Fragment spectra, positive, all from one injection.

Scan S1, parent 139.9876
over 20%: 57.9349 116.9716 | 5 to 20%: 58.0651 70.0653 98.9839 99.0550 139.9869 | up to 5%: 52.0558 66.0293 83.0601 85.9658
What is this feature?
Likely inorganic or metal-containing ion. A better scan would help confirm this. Observed at 511 s.

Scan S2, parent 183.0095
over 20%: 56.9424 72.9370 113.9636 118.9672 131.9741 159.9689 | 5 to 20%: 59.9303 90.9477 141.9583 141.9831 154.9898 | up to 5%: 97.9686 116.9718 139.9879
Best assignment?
Likely inorganic or metal-containing ion. Observed at 500 s.

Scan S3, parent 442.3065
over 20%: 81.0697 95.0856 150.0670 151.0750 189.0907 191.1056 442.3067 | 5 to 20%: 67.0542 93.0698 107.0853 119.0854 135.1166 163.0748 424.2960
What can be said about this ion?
Losses from the precursor: H2O to 424.2960. Tentative formulas, best first: C26H40N3O3+ 0.63. Top candidate: [M+H]+ of C26H39N3O3. If C26H40N3O3+: main product ions: 424.2960 C26H38N3O2+, 191.1056 C12H15O2+, 189.0907 C12H13O2+, 163.0748 C10H11O2+, 151.0750 C9H11O2+, 135.1166 C10H15+, 119.0854 C9H11+, 107.0853 C8H11+, 95.0856 C7H11+, 93.0698 C7H9+, 81.0697 C6H9+, 67.0542 C5H7+. Observed at 493 s.

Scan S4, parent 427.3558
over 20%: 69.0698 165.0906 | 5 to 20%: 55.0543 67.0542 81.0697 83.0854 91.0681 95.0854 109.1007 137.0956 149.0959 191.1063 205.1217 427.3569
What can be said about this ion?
Likely formula C29H46O2 ([M+H]+, ion C29H47O2+). Observed at 517 s.
Structure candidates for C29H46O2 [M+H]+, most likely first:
CC(C)=CCCC(C)=CCCC(C)CCCC1(C)CCc2c(C)c(O)c(C)c(C)c2O1, p=49%
none of these, p=51%
Peaks:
427.3569 C29H47O2+ precursor
205.1217 C13H17O2+
191.1063 C12H15O2+
165.0906 C10H13O2+
149.0959 C10H13O+
137.0956 C9H13O+
109.1007 C8H13+
95.0854 C7H11+
83.0854 C6H11+
81.0697 C6H9+
69.0698 C5H9+
67.0542 C5H7+
55.0543 C4H7+

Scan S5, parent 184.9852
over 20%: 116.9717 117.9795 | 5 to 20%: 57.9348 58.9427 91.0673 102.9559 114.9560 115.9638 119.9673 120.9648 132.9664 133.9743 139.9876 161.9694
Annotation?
Likely inorganic or metal-containing ion. Observed at 510 s.

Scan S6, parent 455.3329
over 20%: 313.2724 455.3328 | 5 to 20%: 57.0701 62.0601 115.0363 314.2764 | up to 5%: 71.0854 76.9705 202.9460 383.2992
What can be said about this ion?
Tentative composition C24H48NaO6+. A better scan would help confirm this. Observed at 490 s.
Peaks:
455.3328 C24H48NaO6+ precursor
313.2724 C19H37O3+
115.0363 C3H8NaO3+
71.0854 C5H11+
57.0701 C4H9+

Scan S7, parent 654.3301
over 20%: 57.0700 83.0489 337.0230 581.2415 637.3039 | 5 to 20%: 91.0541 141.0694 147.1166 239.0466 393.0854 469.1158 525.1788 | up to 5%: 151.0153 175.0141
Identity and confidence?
Tentatively CC(C)(C)c1ccc(OP2(=O)OCC3(CO2)COP(=O)(Oc2ccc(C(C)(C)C)cc2C(C)(C)C)OC3)c(C(C)(C)C)c1 (C33H50O8P2, [M+NH4]+). Observed at 508 s.
Structure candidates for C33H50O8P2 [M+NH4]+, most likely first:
CC(C)(C)c1ccc(OP2(=O)OCC3(CO2)COP(=O)(Oc2ccc(C(C)(C)C)cc2C(C)(C)C)OC3)c(C(C)(C)C)c1, p=51%
none of these, p=49%
Peaks:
637.3039 C33H51O8P2+ (loss of NH3)
581.2415 C29H43O8P2+ (loss of C4H11N)
525.1788 C25H35O8P2+
469.1158 C21H27O8P2+
393.0854 C15H23O8P2+
337.0230 C11H15O8P2+
239.0466 C11H12O4P+
147.1166 C11H15+
141.0694 C11H9+
91.0541 C7H7+
83.0489 C5H7O+
57.0700 C4H9+

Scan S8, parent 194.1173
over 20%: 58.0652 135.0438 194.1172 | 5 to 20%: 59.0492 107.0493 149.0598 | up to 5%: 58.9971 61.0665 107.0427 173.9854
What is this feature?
Tentatively (4-carboxyphenyl)methyl-trimethylazanium, C[N+](C)(C)Cc1ccc(C(=O)O)cc1 (C11H16NO2, [M]+). Observed at 505 s.
Structure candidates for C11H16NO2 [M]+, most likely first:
(4-carboxyphenyl)methyl-trimethylazanium, C[N+](C)(C)Cc1ccc(C(=O)O)cc1, p=56%
(3-carboxyphenyl)methyl-trimethylazanium, C[N+](C)(C)Cc1cccc(C(=O)O)c1, p=6%
none of these, p=38%
Peaks:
194.1172 C11H16NO2+ precursor
149.0598 C9H9O2+ (loss of C2H7N)
135.0438 C8H7O2+ (loss of C3H9N)
107.0493 C7H7O+ (loss of C4H9NO)
59.0492 C3H7O+
58.0652 C3H8N+

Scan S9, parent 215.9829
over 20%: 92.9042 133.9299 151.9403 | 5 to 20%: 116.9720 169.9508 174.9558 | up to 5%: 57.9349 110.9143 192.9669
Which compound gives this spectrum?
Likely inorganic or metal-containing ion. Observed at 514 s.

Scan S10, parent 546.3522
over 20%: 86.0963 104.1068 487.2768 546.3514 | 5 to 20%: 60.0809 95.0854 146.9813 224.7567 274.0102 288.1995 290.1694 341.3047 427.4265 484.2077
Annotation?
Likely formula C26H54NO7P ([M+Na]+, ion C26H54NNaO7P+). Observed at 486 s.
Peaks:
546.3514 C26H54NNaO7P+ precursor
341.3047 C21H41O3+
146.9813 C2H5NaO4P+
104.1068 C5H14NO+
95.0854 C7H11+
86.0963 C5H12N+
60.0809 C3H10N+

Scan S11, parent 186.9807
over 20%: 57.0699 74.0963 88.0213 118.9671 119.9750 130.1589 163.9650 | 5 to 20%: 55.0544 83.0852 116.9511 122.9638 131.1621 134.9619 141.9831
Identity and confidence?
Likely inorganic or metal-containing ion. Observed at 498 s.

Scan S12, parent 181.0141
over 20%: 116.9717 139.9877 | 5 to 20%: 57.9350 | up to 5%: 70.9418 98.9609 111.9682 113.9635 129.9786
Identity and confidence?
Likely inorganic or metal-containing ion. Observed at 511 s.

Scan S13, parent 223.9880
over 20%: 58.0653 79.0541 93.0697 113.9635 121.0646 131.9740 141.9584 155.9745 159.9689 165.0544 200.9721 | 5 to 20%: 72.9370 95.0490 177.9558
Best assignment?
Likely inorganic or metal-containing ion. Observed at 502 s.

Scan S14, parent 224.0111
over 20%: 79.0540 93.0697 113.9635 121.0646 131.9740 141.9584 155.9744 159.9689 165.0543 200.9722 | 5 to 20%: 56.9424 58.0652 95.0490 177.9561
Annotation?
Likely inorganic or metal-containing ion. A better scan would help confirm this. Observed at 510 s.

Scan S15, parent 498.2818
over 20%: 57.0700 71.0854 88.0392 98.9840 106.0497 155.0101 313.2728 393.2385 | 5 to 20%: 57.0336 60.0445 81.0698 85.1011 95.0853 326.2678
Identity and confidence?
A weak lead: LPS 16:0, C22H44NO9P, [M+H]+. Observed at 484 s.
Peaks:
393.2385 C19H38O6P+
326.2678 C19H36NO3+
313.2728 C19H37O3+
155.0101 C3H8O5P+
106.0497 C3H8NO3+
98.9840 H4O4P+
95.0853 C7H11+
88.0392 C3H6NO2+
85.1011 C6H13+
81.0698 C6H9+
71.0854 C5H11+
60.0445 C2H6NO+
57.0700 C4H9+
57.0336 C3H5O+

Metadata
Organism: Mus musculus
Mass spectrometer: Q Exactive
Material: feces
Genotype: wild type
Extract: 70% methanol
Project: BAAT knockout mouse metabolome
MassIVE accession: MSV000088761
